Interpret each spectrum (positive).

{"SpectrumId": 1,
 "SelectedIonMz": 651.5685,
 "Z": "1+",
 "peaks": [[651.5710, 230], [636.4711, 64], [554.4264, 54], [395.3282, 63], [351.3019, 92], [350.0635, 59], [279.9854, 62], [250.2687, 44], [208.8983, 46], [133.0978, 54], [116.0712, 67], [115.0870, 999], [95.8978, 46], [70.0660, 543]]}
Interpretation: [M+H]+ of C39H74N2O5; a weak lead is CCCCCCCCC=CCCCCCCCCCCCC(=O)OC(CCCCC)CCCCCC(=O)NC(CCCN)C(=O)O or something close to it. Likely class: Carboxylic acids and derivatives. Elutes at 16.2 min.
Peaks: 651.5710: C39H75N2O5+ (precursor); 395.3282: C23H43N2O3+; 351.3019: C21H39N2O2+; 133.0978: C5H13N2O2+; 116.0712: C5H10NO2+; 115.0870: C5H11N2O+; 70.0660: C4H8N+

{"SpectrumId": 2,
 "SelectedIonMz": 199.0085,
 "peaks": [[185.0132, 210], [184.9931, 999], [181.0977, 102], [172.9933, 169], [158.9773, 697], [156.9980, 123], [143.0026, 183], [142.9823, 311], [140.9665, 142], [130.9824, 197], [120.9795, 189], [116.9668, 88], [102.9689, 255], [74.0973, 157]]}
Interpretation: Neutral losses: C2H2O to 156.9980. Elutes at 22.1 min.

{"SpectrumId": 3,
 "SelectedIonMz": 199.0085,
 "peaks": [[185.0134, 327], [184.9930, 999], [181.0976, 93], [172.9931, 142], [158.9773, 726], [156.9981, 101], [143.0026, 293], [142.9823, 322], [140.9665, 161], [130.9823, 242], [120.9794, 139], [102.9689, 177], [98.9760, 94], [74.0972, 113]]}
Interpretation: Neutral losses: C2H2O to 156.9981. Elutes at 21.6 min.

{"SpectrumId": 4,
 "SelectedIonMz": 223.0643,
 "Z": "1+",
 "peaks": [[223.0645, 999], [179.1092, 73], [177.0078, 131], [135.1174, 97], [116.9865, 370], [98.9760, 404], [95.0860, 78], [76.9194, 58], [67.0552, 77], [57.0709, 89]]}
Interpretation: Low-mass fragments fit 95.0860 C7H11+. Elutes at 15.4 min.

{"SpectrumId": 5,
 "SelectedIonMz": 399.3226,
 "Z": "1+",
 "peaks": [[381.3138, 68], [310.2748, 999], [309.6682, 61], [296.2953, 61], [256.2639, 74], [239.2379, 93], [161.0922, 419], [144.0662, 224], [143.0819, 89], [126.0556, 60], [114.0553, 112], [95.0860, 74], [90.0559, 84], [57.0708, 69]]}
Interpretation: C22H43N2O4+; most likely C22H42N2O4 as [M+H]+. No structure assigned. Likely class: Carboxylic acids and derivatives. Elutes at 16.6 min.
Ranked candidates for C22H42N2O4 [M+H]+: 34% 2-[3-(hexadecanoylamino)propanoylamino]propanoic acid, CCCCCCCCCCCCCCCC(=O)NCCC(=O)NC(C)C(=O)O; 5% CCCCCCCCCCCCCCCC(=O)NC(C)C(=O)NC(C)C(=O)O (in silico); 61% other
Peaks: 310.2748: C19H36NO2+ loss of C3H7NO2; 296.2953: C19H38NO+; 256.2639: C16H34NO+; 239.2379: C16H31O+; 161.0922: C6H13N2O3+; 144.0662: C6H10NO3+; 143.0819: C6H11N2O2+; 126.0556: C6H8NO2+; 114.0553: C5H8NO2+; 95.0860: C7H11+; 90.0559: C3H8NO2+; 57.0708: C4H9+

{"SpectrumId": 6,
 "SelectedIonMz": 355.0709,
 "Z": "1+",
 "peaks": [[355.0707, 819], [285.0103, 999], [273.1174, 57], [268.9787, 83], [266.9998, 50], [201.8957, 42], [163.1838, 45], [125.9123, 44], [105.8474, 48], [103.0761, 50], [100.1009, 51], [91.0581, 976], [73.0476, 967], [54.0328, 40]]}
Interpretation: Reads as siloxane background ion. Elutes at 17.2 min.

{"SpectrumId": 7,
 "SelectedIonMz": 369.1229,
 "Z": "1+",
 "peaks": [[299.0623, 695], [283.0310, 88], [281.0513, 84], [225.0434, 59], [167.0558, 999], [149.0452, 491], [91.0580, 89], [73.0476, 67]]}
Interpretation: Reads as siloxane background ion. Elutes at 16.8 min.

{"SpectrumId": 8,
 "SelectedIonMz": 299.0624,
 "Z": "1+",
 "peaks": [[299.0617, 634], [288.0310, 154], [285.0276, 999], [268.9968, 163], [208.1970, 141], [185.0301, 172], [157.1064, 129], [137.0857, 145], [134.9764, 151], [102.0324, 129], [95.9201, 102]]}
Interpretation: Tentative composition C12H16N2O3PS+. Elutes at 16.8 min.

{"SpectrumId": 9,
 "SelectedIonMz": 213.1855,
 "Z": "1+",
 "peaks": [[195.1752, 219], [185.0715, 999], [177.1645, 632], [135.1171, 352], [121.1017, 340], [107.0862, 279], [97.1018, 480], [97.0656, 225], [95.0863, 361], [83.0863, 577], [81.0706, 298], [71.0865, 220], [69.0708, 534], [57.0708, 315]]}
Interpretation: Composition C13H25O2+; not identified further. Elutes at 15.9 min.
Peaks: 195.1752: C13H23O+ loss of H2O; 177.1645: C13H21+ loss of 2 H2O; 135.1171: C10H15+ loss of C3H10O2; 107.0862: C8H11+; 97.1018: C7H13+; 97.0656: C6H9O+; 95.0863: C7H11+; 83.0863: C6H11+; 81.0706: C6H9+; 71.0865: C5H11+; 69.0708: C5H9+; 57.0708: C4H9+

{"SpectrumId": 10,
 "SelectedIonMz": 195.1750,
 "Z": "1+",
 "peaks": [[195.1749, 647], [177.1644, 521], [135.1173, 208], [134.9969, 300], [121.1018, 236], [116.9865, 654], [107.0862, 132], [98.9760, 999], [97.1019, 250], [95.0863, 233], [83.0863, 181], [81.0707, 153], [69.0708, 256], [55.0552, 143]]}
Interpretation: C13H23O+; most likely C13H22O as [M+H]+. No structure assigned. Elutes at 15.9 min.
Peaks: 195.1749: C13H23O+ (precursor); 177.1644: C13H21+ loss of H2O; 135.1173: C10H15+ loss of C3H8O; 121.1018: C9H13+ loss of C4H10O; 107.0862: C8H11+ loss of C5H12O; 97.1019: C7H13+ loss of C6H10O; 95.0863: C7H11+; 83.0863: C6H11+; 81.0707: C6H9+; 69.0708: C5H9+; 55.0552: C4H7+

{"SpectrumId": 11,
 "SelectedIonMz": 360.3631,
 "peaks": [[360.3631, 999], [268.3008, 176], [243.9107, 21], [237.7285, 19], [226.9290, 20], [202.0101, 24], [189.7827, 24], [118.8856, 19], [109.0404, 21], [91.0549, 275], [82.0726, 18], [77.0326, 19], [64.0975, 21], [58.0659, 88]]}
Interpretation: Low-mass fragments fit 109.0404 C5H5N2O+, 91.0549 C7H7+. Possible markers: 91.0549 (benzyl or tropylium). Elutes at 16.8 min.

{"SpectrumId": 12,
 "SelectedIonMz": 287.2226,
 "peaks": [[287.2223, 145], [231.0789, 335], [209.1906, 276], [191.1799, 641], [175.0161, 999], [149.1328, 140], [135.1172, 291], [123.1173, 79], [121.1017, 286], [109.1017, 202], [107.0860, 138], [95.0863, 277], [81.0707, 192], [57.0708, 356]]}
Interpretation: Tentative composition C16H31O4+. Elutes at 14.9 min.
Peaks: 287.2223: C16H31O4+ (precursor); 209.1906: C14H25O+ loss of C2H6O3; 191.1799: C14H23+ loss of C2H8O4; 149.1328: C11H17+; 135.1172: C10H15+; 123.1173: C9H15+; 121.1017: C9H13+; 109.1017: C8H13+; 107.0860: C8H11+; 95.0863: C7H11+; 81.0707: C6H9+; 57.0708: C4H9+

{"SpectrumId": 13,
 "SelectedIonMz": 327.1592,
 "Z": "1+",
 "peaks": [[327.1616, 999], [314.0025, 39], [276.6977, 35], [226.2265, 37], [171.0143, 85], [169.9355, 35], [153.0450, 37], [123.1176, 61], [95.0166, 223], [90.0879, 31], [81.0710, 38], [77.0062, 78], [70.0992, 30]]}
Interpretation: Low-mass fragments fit 123.1176 C9H15+. Formula candidates: C12H27N2O6S+, score 0.34. Elutes at 15.8 min.

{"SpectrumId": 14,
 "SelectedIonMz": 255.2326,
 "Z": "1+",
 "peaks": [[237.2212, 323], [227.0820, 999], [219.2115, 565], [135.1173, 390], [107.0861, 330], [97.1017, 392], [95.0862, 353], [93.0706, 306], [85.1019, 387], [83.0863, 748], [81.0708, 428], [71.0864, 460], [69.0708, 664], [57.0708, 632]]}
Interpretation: Composition C16H31O2+; not identified further. Likely class: Fatty Acyls. Elutes at 15.4 min.
Peaks: 219.2115: C16H27+ loss of 2 H2O; 135.1173: C10H15+; 107.0861: C8H11+; 97.1017: C7H13+; 95.0862: C7H11+; 93.0706: C7H9+; 85.1019: C6H13+; 83.0863: C6H11+; 81.0708: C6H9+; 71.0864: C5H11+; 69.0708: C5H9+; 57.0708: C4H9+

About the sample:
Species: Rahnella aquatilis
Acquired on: Q Exactive
Preparation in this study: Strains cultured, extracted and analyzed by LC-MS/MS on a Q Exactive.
Strain: DSM 4594
Dataset: Tiny Earth JGI strains Batch 1
